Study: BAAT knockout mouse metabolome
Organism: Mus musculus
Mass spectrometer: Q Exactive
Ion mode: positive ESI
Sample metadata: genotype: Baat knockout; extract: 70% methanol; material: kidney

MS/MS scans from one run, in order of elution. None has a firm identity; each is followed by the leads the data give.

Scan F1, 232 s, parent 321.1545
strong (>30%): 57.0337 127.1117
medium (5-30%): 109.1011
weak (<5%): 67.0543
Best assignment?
[M+H]+ of C14H24O8; a weak lead is Octanoylglucuronide, CCCCCCCC(=O)OC1OC(C(=O)O)C(O)C(O)C1O or something close to it.
Fragment ions: 57.0337: C3H5O+; 67.0543: C5H7+; 109.1011: C8H13+; 127.1117: C8H15O+
Possible structures for C14H24O8 [M+H]+ (probability): Octanoylglucuronide, CCCCCCCC(=O)OC1OC(C(=O)O)C(O)C(O)C1O 44%; something else 56%

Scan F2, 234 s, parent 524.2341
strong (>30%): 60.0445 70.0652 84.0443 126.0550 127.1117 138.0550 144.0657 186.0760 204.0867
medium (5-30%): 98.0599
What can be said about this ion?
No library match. Tentative formulas, best first: C22H38NO13+ 0.80. If C22H38NO13+: fragment formulas: 204.0867 C8H14NO5+, 186.0760 C8H12NO4+, 127.1117 C8H15O+.

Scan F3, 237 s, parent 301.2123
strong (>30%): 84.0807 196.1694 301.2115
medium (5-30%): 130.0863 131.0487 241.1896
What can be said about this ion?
Best ion formula, uncertain: C15H29N2O4+. Likely class: Carboxylic acids and derivatives.
Fragment ions: 84.0807: C5H10N+; 130.0863: C6H12NO2+; 131.0487: C9H7O+; 196.1694: C12H22NO+; 301.2115: C15H29N2O4+ precursor

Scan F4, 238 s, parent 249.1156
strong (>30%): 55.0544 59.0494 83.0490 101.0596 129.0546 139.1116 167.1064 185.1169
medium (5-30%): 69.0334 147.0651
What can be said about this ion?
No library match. Tentative formulas, best first: C11H21O4S+ 0.68. Top candidate: [M+H]+ of C11H20O4S. If C11H21O4S+: assigned ions: 185.1169 C10H17O3+, 167.1064 C10H15O2+, 147.0651 C6H11O4+, 139.1116 C9H15O+, 129.0546 C6H9O3+, 101.0596 C5H9O2+, 83.0490 C5H7O+, 69.0334 C4H5O+, 59.0494 C3H7O+, 55.0544 C4H7+.

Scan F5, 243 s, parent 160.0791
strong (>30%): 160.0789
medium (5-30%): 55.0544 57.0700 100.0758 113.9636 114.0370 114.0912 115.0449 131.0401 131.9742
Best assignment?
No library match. Formula: undetermined. Mass differences fit C2H6O to 114.0370. Small ions: 114.0912 C6H12NO+, 100.0758 C5H10NO+, 57.0700 C4H9+, 55.0544 C4H7+.

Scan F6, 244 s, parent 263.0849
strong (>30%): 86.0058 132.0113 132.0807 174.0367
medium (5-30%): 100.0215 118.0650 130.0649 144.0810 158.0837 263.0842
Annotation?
Tentatively 2-(1H-indol-3-ylmethyl)-1,3-thiazolidine-4-carboxylic acid, O=C(O)C1CSC(Cc2c[nH]c3ccccc23)N1 (C13H14N2O2S, [M+H]+). Likely class: Carboxylic acids and derivatives.
Fragment ions: 86.0058: C3H4NS+; 100.0215: C4H6NS+; 118.0650: C8H8N+; 130.0649: C9H8N+; 132.0113: C4H6NO2S+; 132.0807: C9H10N+; 144.0810: C10H10N+; 158.0837: C10H10N2+•; 174.0367: C10H8NS+; 263.0842: C13H15N2O2S+ precursor
Possible structures for C13H14N2O2S [M+H]+ (probability): 2-(1H-indol-3-ylmethyl)-1,3-thiazolidine-4-carboxylic acid, O=C(O)C1CSC(Cc2c[nH]c3ccccc23)N1 54%; something else 46%

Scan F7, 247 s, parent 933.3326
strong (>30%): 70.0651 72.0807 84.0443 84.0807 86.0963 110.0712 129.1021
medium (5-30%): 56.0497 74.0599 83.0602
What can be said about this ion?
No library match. Formula: undetermined. Small ions: 129.1021 C6H13N2O+, 110.0712 C5H8N3+, 86.0963 C5H12N+, 84.0807 C5H10N+, 84.0443 C4H6NO+, 83.0602 C4H7N2+, 74.0599 C3H8NO+, 72.0807 C4H10N+, 70.0651 C4H8N+, 56.0497 C3H6N+.

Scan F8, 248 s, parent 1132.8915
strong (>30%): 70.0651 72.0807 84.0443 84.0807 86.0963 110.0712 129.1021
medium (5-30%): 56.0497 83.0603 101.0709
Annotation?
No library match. Formula: undetermined. Small ions: 129.1021 C6H13N2O+, 110.0712 C5H8N3+, 101.0709 C4H9N2O+, 86.0963 C5H12N+, 84.0807 C5H10N+, 84.0443 C4H6NO+, 83.0603 C4H7N2+, 72.0807 C4H10N+, 70.0651 C4H8N+, 56.0497 C3H6N+.

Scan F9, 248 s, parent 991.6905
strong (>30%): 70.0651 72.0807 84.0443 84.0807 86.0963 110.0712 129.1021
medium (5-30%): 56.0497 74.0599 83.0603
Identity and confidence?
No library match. Formula: undetermined. Small ions: 129.1021 C6H13N2O+, 110.0712 C5H8N3+, 86.0963 C5H12N+, 84.0807 C5H10N+, 84.0443 C4H6NO+, 83.0603 C4H7N2+, 74.0599 C3H8NO+, 72.0807 C4H10N+, 70.0651 C4H8N+, 56.0497 C3H6N+.

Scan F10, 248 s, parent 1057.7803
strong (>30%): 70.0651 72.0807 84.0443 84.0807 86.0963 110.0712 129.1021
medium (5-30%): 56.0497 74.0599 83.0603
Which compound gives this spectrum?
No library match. Formula: undetermined. Small ions: 129.1021 C6H13N2O+, 110.0712 C5H8N3+, 86.0963 C5H12N+, 84.0807 C5H10N+, 84.0443 C4H6NO+, 83.0603 C4H7N2+, 74.0599 C3H8NO+, 72.0807 C4H10N+, 70.0651 C4H8N+, 56.0497 C3H6N+.

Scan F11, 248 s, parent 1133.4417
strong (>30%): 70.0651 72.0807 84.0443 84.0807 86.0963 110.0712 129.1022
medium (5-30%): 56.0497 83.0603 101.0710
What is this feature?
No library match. Formula: undetermined. Small ions: 129.1022 C6H13N2O+, 110.0712 C5H8N3+, 101.0710 C4H9N2O+, 86.0963 C5H12N+, 84.0807 C5H10N+, 84.0443 C4H6NO+, 83.0603 C4H7N2+, 72.0807 C4H10N+, 70.0651 C4H8N+, 56.0497 C3H6N+.

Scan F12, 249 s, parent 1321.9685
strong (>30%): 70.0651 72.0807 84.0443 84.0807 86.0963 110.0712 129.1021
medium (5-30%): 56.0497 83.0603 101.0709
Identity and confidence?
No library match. Formula: undetermined. Small ions: 129.1021 C6H13N2O+, 110.0712 C5H8N3+, 101.0709 C4H9N2O+, 86.0963 C5H12N+, 84.0807 C5H10N+, 84.0443 C4H6NO+, 83.0603 C4H7N2+, 72.0807 C4H10N+, 70.0651 C4H8N+, 56.0497 C3H6N+.

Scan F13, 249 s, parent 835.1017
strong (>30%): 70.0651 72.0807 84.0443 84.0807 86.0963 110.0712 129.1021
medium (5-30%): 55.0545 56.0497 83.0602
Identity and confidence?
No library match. Formula: undetermined. Small ions: 129.1021 C6H13N2O+, 110.0712 C5H8N3+, 86.0963 C5H12N+, 84.0807 C5H10N+, 84.0443 C4H6NO+, 83.0602 C4H7N2+, 72.0807 C4H10N+, 70.0651 C4H8N+, 56.0497 C3H6N+, 55.0545 C4H7+.

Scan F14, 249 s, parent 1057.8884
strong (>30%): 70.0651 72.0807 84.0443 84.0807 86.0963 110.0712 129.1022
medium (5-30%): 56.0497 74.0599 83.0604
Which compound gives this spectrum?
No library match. Formula: undetermined. Small ions: 129.1022 C6H13N2O+, 110.0712 C5H8N3+, 86.0963 C5H12N+, 84.0807 C5H10N+, 84.0443 C4H6NO+, 83.0604 C4H7N2+, 74.0599 C3H8NO+, 72.0807 C4H10N+, 70.0651 C4H8N+, 56.0497 C3H6N+.

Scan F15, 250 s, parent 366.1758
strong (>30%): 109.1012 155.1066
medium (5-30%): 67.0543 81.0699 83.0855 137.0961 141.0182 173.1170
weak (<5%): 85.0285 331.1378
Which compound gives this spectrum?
C15H28NO9+; most likely C15H24O9 as [M+NH4]+. No structure assigned.
Fragment ions: 67.0543: C5H7+; 81.0699: C6H9+; 83.0855: C6H11+; 85.0285: C4H5O2+; 109.1012: C8H13+; 137.0961: C9H13O+; 141.0182: C6H5O4+; 155.1066: C9H15O2+; 173.1170: C9H17O3+; 331.1378: C15H23O8+

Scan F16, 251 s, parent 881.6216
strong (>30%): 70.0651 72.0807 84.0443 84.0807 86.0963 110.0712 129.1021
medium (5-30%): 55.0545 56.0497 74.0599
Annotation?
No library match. Formula: undetermined. Small ions: 129.1021 C6H13N2O+, 110.0712 C5H8N3+, 86.0963 C5H12N+, 84.0807 C5H10N+, 84.0443 C4H6NO+, 74.0599 C3H8NO+, 72.0807 C4H10N+, 70.0651 C4H8N+, 56.0497 C3H6N+, 55.0545 C4H7+.

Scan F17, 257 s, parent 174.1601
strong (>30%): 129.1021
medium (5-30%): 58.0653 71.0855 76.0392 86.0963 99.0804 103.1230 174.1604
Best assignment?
Best ion formula, uncertain: C8H20N3O+.
Fragment ions: 58.0653: C3H8N+; 71.0855: C5H11+; 86.0963: C5H12N+; 99.0804: C6H11O+; 103.1230: C5H15N2+; 129.1021: C6H13N2O+; 174.1604: C8H20N3O+ precursor

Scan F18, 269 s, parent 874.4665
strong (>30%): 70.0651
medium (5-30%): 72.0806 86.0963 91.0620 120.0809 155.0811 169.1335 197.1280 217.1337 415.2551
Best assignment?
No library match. Formula: undetermined. Small ions: 169.1335 C9H17N2O+, 155.0811 C7H11N2O2+, 120.0809 C8H10N+, 86.0963 C5H12N+, 72.0806 C4H10N+, 70.0651 C4H8N+.

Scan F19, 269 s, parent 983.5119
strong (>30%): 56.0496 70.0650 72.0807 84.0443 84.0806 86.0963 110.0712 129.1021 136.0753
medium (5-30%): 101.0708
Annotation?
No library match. Formula: undetermined. Small ions: 136.0753 C8H10NO+, 129.1021 C6H13N2O+, 110.0712 C5H8N3+, 101.0708 C4H9N2O+, 86.0963 C5H12N+, 84.0806 C5H10N+, 84.0443 C4H6NO+, 72.0807 C4H10N+, 70.0650 C4H8N+, 56.0496 C3H6N+.

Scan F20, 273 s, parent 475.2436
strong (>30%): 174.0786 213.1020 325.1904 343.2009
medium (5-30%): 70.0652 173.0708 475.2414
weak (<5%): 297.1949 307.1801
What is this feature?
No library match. Tentative formulas, best first: C25H35N2O7+ 0.62. If C25H35N2O7+: fragment formulas: 343.2009 C20H27N2O3+, 325.1904 C20H25N2O2+, 307.1801 C20H23N2O+, 297.1949 C19H25N2O+, 213.1020 C13H13N2O+, 173.0708 C10H9N2O+, 70.0652 C4H8N+. Mass differences fit C5H8O4 to 343.2009.

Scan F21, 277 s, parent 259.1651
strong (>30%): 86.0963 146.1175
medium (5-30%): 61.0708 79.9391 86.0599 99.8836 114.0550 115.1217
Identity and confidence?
[M+H]+ of C12H22N2O4; a weak lead is methyl 2-(2-acetamidopropanoylamino)-4-methylpentanoate, COC(=O)C(CC(C)C)NC(=O)C(C)NC(C)=O or something close to it.
Fragment ions: 86.0599: C4H8NO+; 86.0963: C5H12N+; 114.0550: C5H8NO2+; 146.1175: C7H16NO2+
Possible structures for C12H22N2O4 [M+H]+ (probability): methyl 2-(2-acetamidopropanoylamino)-4-methylpentanoate, COC(=O)C(CC(C)C)NC(=O)C(C)NC(C)=O 65%; something else 35%

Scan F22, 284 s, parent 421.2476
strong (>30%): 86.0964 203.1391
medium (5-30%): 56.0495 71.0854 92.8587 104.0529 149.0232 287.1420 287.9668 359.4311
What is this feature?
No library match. Tentative formulas, best first: C26H33N2O3+ 0.63. Top candidate: [M+H]+ of C26H32N2O3. If C26H33N2O3+: fragment formulas: 287.1420 C21H19O+, 203.1391 C9H19N2O3+, 149.0232 C8H5O3+, 86.0964 C5H12N+, 71.0854 C5H11+, 56.0495 C3H6N+.

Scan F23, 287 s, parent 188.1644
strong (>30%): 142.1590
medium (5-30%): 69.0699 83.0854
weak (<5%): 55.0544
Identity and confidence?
Tentatively 2-Aminodecanoic acid, CCCCCCCCC(N)C(=O)O (C10H21NO2, [M+H]+). Likely class: Carboxylic acids and derivatives.
Fragment ions: 55.0544: C4H7+; 69.0699: C5H9+; 83.0854: C6H11+; 142.1590: C9H20N+
Possible structures for C10H21NO2 [M+H]+ (probability): 2-Aminodecanoic acid, CCCCCCCCC(N)C(=O)O 68%; 2-amino-8-methylnonanoic acid, CC(C)CCCCCC(N)C(=O)O 3%; something else 29%

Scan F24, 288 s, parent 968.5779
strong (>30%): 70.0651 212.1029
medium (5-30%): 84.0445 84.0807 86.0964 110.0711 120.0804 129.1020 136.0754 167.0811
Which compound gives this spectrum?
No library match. Formula: undetermined. Small ions: 167.0811 C8H11N2O2+, 136.0754 C8H10NO+, 129.1020 C6H13N2O+, 120.0804 C8H10N+, 110.0711 C5H8N3+, 86.0964 C5H12N+, 84.0807 C5H10N+, 84.0445 C4H6NO+, 70.0651 C4H8N+.

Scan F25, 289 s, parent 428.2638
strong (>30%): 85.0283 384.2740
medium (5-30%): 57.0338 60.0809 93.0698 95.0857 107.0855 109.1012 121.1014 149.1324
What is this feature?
Best ion formula, uncertain: C22H38NO7+. This ion alone may not settle the call.
Fragment ions: 57.0338: C3H5O+; 60.0809: C3H10N+; 85.0283: C4H5O2+; 93.0698: C7H9+; 95.0857: C7H11+; 107.0855: C8H11+; 109.1012: C8H13+; 121.1014: C9H13+; 149.1324: C11H17+; 384.2740: C21H38NO5+

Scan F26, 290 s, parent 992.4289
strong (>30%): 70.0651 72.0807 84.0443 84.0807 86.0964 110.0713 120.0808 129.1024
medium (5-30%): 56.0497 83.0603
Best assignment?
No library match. Formula: undetermined. Small ions: 129.1024 C6H13N2O+, 120.0808 C8H10N+, 110.0713 C5H8N3+, 86.0964 C5H12N+, 84.0807 C5H10N+, 84.0443 C4H6NO+, 83.0603 C4H7N2+, 72.0807 C4H10N+, 70.0651 C4H8N+, 56.0497 C3H6N+.

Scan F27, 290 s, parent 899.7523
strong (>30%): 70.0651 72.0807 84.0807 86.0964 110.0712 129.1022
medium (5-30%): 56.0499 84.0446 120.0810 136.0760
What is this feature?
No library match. Formula: undetermined. Small ions: 136.0760 C8H10NO+, 129.1022 C6H13N2O+, 120.0810 C8H10N+, 110.0712 C5H8N3+, 86.0964 C5H12N+, 84.0807 C5H10N+, 84.0446 C4H6NO+, 72.0807 C4H10N+, 70.0651 C4H8N+, 56.0499 C3H6N+.

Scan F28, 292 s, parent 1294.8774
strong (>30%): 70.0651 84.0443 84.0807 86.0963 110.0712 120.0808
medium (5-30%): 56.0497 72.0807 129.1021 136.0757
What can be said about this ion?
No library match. Formula: undetermined. Small ions: 136.0757 C8H10NO+, 129.1021 C6H13N2O+, 120.0808 C8H10N+, 110.0712 C5H8N3+, 86.0963 C5H12N+, 84.0807 C5H10N+, 84.0443 C4H6NO+, 72.0807 C4H10N+, 70.0651 C4H8N+, 56.0497 C3H6N+.

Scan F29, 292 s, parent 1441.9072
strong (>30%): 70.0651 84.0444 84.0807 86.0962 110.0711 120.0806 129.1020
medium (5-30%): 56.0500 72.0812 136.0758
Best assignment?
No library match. Formula: undetermined. Small ions: 136.0758 C8H10NO+, 129.1020 C6H13N2O+, 120.0806 C8H10N+, 110.0711 C5H8N3+, 86.0962 C5H12N+, 84.0807 C5H10N+, 84.0444 C4H6NO+, 72.0812 C4H10N+, 70.0651 C4H8N+.

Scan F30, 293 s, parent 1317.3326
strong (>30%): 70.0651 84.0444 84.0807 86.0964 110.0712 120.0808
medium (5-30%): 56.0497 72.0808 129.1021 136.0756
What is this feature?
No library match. Formula: undetermined. Small ions: 136.0756 C8H10NO+, 129.1021 C6H13N2O+, 120.0808 C8H10N+, 110.0712 C5H8N3+, 86.0964 C5H12N+, 84.0807 C5H10N+, 84.0444 C4H6NO+, 72.0808 C4H10N+, 70.0651 C4H8N+, 56.0497 C3H6N+.

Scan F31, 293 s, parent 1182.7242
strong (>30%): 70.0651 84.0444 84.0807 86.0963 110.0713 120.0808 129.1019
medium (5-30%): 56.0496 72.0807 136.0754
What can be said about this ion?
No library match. Formula: undetermined. Small ions: 136.0754 C8H10NO+, 129.1019 C6H13N2O+, 120.0808 C8H10N+, 110.0713 C5H8N3+, 86.0963 C5H12N+, 84.0807 C5H10N+, 84.0444 C4H6NO+, 72.0807 C4H10N+, 70.0651 C4H8N+, 56.0496 C3H6N+.

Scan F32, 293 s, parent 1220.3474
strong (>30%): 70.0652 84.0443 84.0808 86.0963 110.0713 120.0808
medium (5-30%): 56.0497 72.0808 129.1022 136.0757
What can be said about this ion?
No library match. Formula: undetermined. Small ions: 136.0757 C8H10NO+, 129.1022 C6H13N2O+, 120.0808 C8H10N+, 110.0713 C5H8N3+, 86.0963 C5H12N+, 84.0808 C5H10N+, 84.0443 C4H6NO+, 72.0808 C4H10N+, 70.0652 C4H8N+, 56.0497 C3H6N+.

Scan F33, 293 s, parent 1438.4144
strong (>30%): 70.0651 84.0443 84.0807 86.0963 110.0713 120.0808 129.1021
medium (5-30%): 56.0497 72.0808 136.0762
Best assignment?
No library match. Formula: undetermined. Small ions: 129.1021 C6H13N2O+, 120.0808 C8H10N+, 110.0713 C5H8N3+, 86.0963 C5H12N+, 84.0807 C5H10N+, 84.0443 C4H6NO+, 72.0808 C4H10N+, 70.0651 C4H8N+, 56.0497 C3H6N+.

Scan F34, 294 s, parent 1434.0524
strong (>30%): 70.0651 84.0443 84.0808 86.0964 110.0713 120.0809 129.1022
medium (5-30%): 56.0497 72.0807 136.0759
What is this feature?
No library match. Formula: undetermined. Small ions: 136.0759 C8H10NO+, 129.1022 C6H13N2O+, 120.0809 C8H10N+, 110.0713 C5H8N3+, 86.0964 C5H12N+, 84.0808 C5H10N+, 84.0443 C4H6NO+, 72.0807 C4H10N+, 70.0651 C4H8N+, 56.0497 C3H6N+.
